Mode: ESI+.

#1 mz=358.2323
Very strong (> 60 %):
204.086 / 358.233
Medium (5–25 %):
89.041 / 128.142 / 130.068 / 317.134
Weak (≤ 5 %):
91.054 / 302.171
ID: Fragments with one fitting formula: 128.142 C8H18N+. Ranked ion formulas (unconfirmed): C18H36N3S2+ (89% of fragment height). Eluted at 9.0 min.

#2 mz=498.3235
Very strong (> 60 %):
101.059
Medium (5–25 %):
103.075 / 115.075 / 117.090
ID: C23H48NO10+; most likely C23H44O10 as [M+NH4]+. No structure assigned. Eluted at 8.5 min.
Peaks:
  117.090 C6H13O2+
  115.075 C6H11O2+
  103.075 C5H11O2+
  101.059 C5H9O2+

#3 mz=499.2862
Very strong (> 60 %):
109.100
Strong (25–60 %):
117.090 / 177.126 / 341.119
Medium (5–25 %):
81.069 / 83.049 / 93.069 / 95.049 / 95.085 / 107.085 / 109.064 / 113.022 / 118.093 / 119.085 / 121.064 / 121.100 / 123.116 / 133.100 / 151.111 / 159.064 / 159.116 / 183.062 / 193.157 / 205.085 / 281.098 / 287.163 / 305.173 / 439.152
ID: C26H43O9+; most likely C26H42O9 as [M+H]+. No structure assigned. Eluted at 8.7 min.
Candidates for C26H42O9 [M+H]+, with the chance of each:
  Pseudomonic acid D, CC(=CC(=O)OCCCCC=CCCC(=O)O)CC1OCC(CC2OC2C(C)C(C)O)C(O)C1O, p=0.47
  none of these, p=0.53
Peaks:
  305.173 C18H25O4+
  205.085 C12H13O3+
  193.157 C13H21O+
  177.126 C12H17O+
  159.116 C12H15+
  159.064 C7H11O4+
  151.111 C10H15O+
  133.100 C10H13+
  123.116 C9H15+
  121.100 C9H13+
  121.064 C8H9O+
  119.085 C9H11+
  117.090 C6H13O2+
  113.022 C5H5O3+
  109.100 C8H13+
  109.064 C7H9O+
  107.085 C8H11+
  95.085 C7H11+
  95.049 C6H7O+
  93.069 C7H9+
  83.049 C5H7O+
  81.069 C6H9+

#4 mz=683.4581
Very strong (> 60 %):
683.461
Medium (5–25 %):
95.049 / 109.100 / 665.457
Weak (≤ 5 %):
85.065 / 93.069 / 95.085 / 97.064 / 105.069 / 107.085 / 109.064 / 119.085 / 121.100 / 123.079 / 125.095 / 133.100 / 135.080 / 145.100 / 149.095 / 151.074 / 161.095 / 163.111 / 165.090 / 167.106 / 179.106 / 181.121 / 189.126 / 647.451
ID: Fragments with one fitting formula: 167.106 C10H15O2+, 165.090 C10H13O2+, 163.111 C11H15O+, 151.074 C9H11O2+, 149.095 C10H13O+, 145.100 C11H13+, 135.080 C9H11O+, 133.100 C10H13+, 125.095 C8H13O+, 123.079 C8H11O+, 121.100 C9H13+, 119.085 C9H11+, 109.100 C8H13+, 109.064 C7H9O+, 107.085 C8H11+, 105.069 C8H9+, 97.064 C6H9O+, 95.085 C7H11+, 95.049 C6H7O+, 93.069 C7H9+, 85.065 C5H9O+. Eluted at 7.6 min.

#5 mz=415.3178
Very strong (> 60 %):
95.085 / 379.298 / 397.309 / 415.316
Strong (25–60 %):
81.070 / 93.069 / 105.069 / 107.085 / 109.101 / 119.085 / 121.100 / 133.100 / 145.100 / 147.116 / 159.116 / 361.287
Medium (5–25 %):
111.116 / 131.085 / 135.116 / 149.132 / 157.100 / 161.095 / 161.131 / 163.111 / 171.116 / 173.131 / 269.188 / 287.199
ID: Ion formula C27H43O3+; adduct and structure open. Class: Steroids and steroid derivatives. Eluted at 8.5 min.
Peaks:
  415.316 precursor
  379.298 C27H39O+ (loss of 2 H2O)
  361.287 C27H37+ (loss of 3 H2O)
  287.199 C19H27O2+
  269.188 C19H25O+
  173.131 C13H17+
  171.116 C13H15+
  163.111 C11H15O+
  161.131 C12H17+
  161.095 C11H13O+
  159.116 C12H15+
  157.100 C12H13+
  149.132 C11H17+
  147.116 C11H15+
  145.100 C11H13+
  135.116 C10H15+
  133.100 C10H13+
  131.085 C10H11+
  121.100 C9H13+
  119.085 C9H11+
  111.116 C8H15+
  109.101 C8H13+
  107.085 C8H11+
  105.069 C8H9+
  95.085 C7H11+
  93.069 C7H9+
  81.070 C6H9+

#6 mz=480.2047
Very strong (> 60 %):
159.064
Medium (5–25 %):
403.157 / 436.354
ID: Tentative composition C20H34NO12+. Eluted at 8.1 min.
Peaks:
  403.157 C18H27O10+ (loss of C2H7NO2)
  159.064 C7H11O4+

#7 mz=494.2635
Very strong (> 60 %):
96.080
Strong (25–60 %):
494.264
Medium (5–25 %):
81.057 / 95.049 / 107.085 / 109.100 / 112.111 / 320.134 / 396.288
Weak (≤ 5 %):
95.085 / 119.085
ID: Losses from the precursor: H3PO4 to 396.288. Fragments with one fitting formula: 112.111 C7H14N+, 109.100 C8H13+, 107.085 C8H11+, 96.080 C6H10N+, 95.049 C6H7O+. Eluted at 7.5 min.

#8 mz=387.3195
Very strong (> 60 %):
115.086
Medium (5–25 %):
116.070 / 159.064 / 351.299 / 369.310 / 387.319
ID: [M+H]+ of C21H42N2O4; a weak lead is 3-hydroxyhexadecanoyl ornithine, CCCCCCCCCCCCCC(O)CC(=O)NC(CCCN)C(=O)O or something close to it. Eluted at 8.3 min.
Candidates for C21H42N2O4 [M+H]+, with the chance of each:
  3-hydroxyhexadecanoyl ornithine, CCCCCCCCCCCCCC(O)CC(=O)NC(CCCN)C(=O)O, p=0.61
  none of these, p=0.39
Peaks:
  387.319 precursor
  369.310 C21H41N2O3+ (loss of H2O)
  351.299 C21H39N2O2+ (loss of 2 H2O)
  159.064 C7H11O4+
  116.070 C5H10NO2+
  115.086 C5H11N2O+

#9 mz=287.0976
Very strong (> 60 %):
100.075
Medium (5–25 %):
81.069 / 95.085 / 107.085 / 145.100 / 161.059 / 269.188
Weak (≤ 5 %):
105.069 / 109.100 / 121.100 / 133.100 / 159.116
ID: Fragments with one fitting formula: 107.085 C8H11+, 100.075 C5H10NO+, 95.085 C7H11+, 81.069 C6H9+. Eluted at 8.1 min.

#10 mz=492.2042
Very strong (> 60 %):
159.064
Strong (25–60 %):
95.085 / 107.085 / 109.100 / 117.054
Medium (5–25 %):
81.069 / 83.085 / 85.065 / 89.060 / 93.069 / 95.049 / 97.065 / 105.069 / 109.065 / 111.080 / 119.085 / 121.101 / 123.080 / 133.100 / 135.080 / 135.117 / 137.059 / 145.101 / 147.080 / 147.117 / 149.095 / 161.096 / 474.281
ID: Tentative composition C21H34NO12+. Eluted at 7.6 min.
Peaks:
  161.096 C11H13O+
  159.064 C7H11O4+
  149.095 C10H13O+
  147.117 C11H15+
  147.080 C10H11O+
  145.101 C11H13+
  137.059 C8H9O2+
  135.117 C10H15+
  135.080 C9H11O+
  133.100 C10H13+
  123.080 C8H11O+
  121.101 C9H13+
  119.085 C9H11+
  117.054 C5H9O3+
  111.080 C7H11O+
  109.100 C8H13+
  109.065 C7H9O+
  107.085 C8H11+
  105.069 C8H9+
  97.065 C6H9O+
  95.085 C7H11+
  95.049 C6H7O+
  93.069 C7H9+
  89.060 C4H9O2+
  85.065 C5H9O+
  83.085 C6H11+
  81.069 C6H9+

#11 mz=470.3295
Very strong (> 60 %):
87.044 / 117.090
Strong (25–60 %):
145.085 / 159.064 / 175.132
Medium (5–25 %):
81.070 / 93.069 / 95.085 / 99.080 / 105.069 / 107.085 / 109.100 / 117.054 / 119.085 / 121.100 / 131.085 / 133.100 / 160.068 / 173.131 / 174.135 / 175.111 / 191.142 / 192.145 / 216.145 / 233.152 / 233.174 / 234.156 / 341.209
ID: C22H48NO9+; most likely C22H44O9 as [M+NH4]+. No structure assigned. This scan alone may not settle the call. Eluted at 8.2 min.
Peaks:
  233.174 C12H25O4+
  233.152 C15H21O2+
  191.142 C13H19O+
  175.132 C9H19O3+
  175.111 C12H15O+
  173.131 C13H17+
  159.064 C7H11O4+
  145.085 C7H13O3+
  133.100 C10H13+
  131.085 C10H11+
  121.100 C9H13+
  119.085 C9H11+
  117.090 C6H13O2+
  117.054 C5H9O3+
  109.100 C8H13+
  107.085 C8H11+
  105.069 C8H9+
  99.080 C6H11O+
  95.085 C7H11+
  93.069 C7H9+
  87.044 C4H7O2+
  81.070 C6H9+

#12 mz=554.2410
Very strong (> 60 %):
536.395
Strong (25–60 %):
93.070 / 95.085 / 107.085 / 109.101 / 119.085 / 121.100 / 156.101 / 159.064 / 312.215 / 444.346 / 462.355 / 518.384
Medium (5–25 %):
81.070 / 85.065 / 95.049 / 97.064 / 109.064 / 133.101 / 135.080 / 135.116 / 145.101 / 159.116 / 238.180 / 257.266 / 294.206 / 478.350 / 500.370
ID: Fragments with one fitting formula: 159.116 C12H15+, 159.064 C7H11O4+, 156.101 C8H14NO2+, 135.116 C10H15+, 135.080 C9H11O+, 133.101 C10H13+, 121.100 C9H13+, 119.085 C9H11+, 109.101 C8H13+, 109.064 C7H9O+, 107.085 C8H11+, 97.064 C6H9O+, 95.085 C7H11+, 95.049 C6H7O+, 93.070 C7H9+, 85.065 C5H9O+, 81.070 C6H9+. Eluted at 7.8 min.

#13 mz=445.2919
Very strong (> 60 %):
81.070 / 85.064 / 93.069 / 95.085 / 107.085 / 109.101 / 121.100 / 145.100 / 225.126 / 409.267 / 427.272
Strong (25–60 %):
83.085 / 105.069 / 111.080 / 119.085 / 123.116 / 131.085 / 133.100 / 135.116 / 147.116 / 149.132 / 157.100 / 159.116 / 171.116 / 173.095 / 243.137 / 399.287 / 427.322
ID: Ion formula C27H41O5+; adduct and structure open. Eluted at 8.6 min.
Peaks:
  399.287 C26H39O3+ (loss of CH2O2)
  243.137 C16H19O2+
  225.126 C16H17O+
  173.095 C12H13O+
  171.116 C13H15+
  159.116 C12H15+
  157.100 C12H13+
  149.132 C11H17+
  147.116 C11H15+
  145.100 C11H13+
  135.116 C10H15+
  133.100 C10H13+
  131.085 C10H11+
  123.116 C9H15+
  121.100 C9H13+
  119.085 C9H11+
  111.080 C7H11O+
  109.101 C8H13+
  107.085 C8H11+
  105.069 C8H9+
  95.085 C7H11+
  93.069 C7H9+
  85.064 C5H9O+
  83.085 C6H11+
  81.070 C6H9+

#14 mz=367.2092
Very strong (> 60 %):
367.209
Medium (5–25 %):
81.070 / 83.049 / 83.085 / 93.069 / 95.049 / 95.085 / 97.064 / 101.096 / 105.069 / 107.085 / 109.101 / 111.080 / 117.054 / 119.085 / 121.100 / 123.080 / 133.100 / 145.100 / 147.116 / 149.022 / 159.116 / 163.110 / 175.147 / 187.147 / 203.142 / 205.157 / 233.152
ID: C20H31O6+; most likely C20H30O6 as [M+H]+. No structure assigned. Eluted at 8.2 min.
Peaks:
  367.209 precursor
  233.152 C15H21O2+
  205.157 C14H21O+
  203.142 C14H19O+
  187.147 C14H19+
  175.147 C13H19+
  163.110 C11H15O+
  159.116 C12H15+
  149.022 C8H5O3+
  147.116 C11H15+
  145.100 C11H13+
  133.100 C10H13+
  123.080 C8H11O+
  121.100 C9H13+
  119.085 C9H11+
  117.054 C5H9O3+
  111.080 C7H11O+
  109.101 C8H13+
  107.085 C8H11+
  105.069 C8H9+
  101.096 C6H13O+
  97.064 C6H9O+
  95.085 C7H11+
  95.049 C6H7O+
  93.069 C7H9+
  83.085 C6H11+
  83.049 C5H7O+
  81.070 C6H9+

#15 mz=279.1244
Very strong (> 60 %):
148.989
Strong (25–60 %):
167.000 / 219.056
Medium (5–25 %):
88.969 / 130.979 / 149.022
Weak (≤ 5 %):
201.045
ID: C12H23O5S+; most likely C12H22O5S as [M+H]+. No structure assigned. Eluted at 8.2 min.
Candidates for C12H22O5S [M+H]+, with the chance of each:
  CC(C)(C)OC(=O)CS(=O)CC(=O)OC(C)(C)C, p=0.18
  none of these, p=0.82
Peaks:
  167.000 C4H7O5S+
  148.989 C4H5O4S+
  130.979 C4H3O3S+
  88.969 C2HO2S+

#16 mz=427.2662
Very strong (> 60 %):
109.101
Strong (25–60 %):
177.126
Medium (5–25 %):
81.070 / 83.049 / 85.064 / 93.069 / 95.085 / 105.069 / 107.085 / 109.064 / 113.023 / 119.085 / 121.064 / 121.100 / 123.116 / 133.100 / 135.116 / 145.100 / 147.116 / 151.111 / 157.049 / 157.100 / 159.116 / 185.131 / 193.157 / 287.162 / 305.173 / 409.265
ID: C23H39O7+; most likely C23H38O7 as [M+H]+. No structure assigned. Eluted at 8.5 min.
Peaks:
  193.157 C13H21O+
  185.131 C14H17+
  177.126 C12H17O+
  159.116 C12H15+
  157.100 C12H13+
  157.049 C7H9O4+
  151.111 C10H15O+
  147.116 C11H15+
  145.100 C11H13+
  135.116 C10H15+
  133.100 C10H13+
  123.116 C9H15+
  121.100 C9H13+
  121.064 C8H9O+
  119.085 C9H11+
  113.023 C5H5O3+
  109.101 C8H13+
  109.064 C7H9O+
  107.085 C8H11+
  105.069 C8H9+
  95.085 C7H11+
  93.069 C7H9+
  85.064 C5H9O+
  83.049 C5H7O+
  81.070 C6H9+

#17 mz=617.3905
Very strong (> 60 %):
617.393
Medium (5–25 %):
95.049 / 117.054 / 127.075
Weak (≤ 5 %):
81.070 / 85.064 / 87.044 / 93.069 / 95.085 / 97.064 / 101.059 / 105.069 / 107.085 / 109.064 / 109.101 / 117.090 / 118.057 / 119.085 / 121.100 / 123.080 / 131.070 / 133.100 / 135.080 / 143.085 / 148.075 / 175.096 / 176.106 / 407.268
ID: Fragments with one fitting formula: 143.085 C11H11+, 135.080 C9H11O+, 133.100 C10H13+, 131.070 C6H11O3+, 127.075 C7H11O2+, 123.080 C8H11O+, 121.100 C9H13+, 119.085 C9H11+, 117.090 C6H13O2+, 117.054 C5H9O3+, 109.101 C8H13+, 109.064 C7H9O+, 107.085 C8H11+, 105.069 C8H9+, 101.059 C5H9O2+, 97.064 C6H9O+, 95.085 C7H11+, 95.049 C6H7O+, 93.069 C7H9+, 87.044 C4H7O2+, 85.064 C5H9O+, 81.070 C6H9+. Ranked ion formulas (unconfirmed): C38H53N2O5+ (95% of fragment height). Eluted at 8.3 min.

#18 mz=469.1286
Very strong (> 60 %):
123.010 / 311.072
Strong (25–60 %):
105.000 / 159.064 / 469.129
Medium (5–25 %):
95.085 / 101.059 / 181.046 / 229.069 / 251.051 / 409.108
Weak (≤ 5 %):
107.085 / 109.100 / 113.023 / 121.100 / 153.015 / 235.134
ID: Ion formula C19H26NaO12+; adduct and structure open. This scan alone may not settle the call. Eluted at 8.4 min.

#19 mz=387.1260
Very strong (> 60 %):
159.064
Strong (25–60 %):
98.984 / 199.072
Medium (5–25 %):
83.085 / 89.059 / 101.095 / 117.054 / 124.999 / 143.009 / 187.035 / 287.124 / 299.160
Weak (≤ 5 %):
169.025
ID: Fragments with one fitting formula: 159.064 C7H11O4+, 117.054 C5H9O3+, 101.095 C6H13O+, 89.059 C4H9O2+, 83.085 C6H11+. Eluted at 8.0 min.

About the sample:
Source given for the study: environmental samples
Acquired on: Q Exactive
Preparation in this study: PPL solid-phase extraction of seawater and aerosol samples, methanol elution, LC-MS on Q Exactive.
Time: bloom 2A
Extract: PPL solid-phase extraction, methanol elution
Data set: IIN - MART2018 Sea Spray Aerosol
Tags: Aerosol, DOM, Sea Spray Aerosol, Non-targted metabolomics
MassIVE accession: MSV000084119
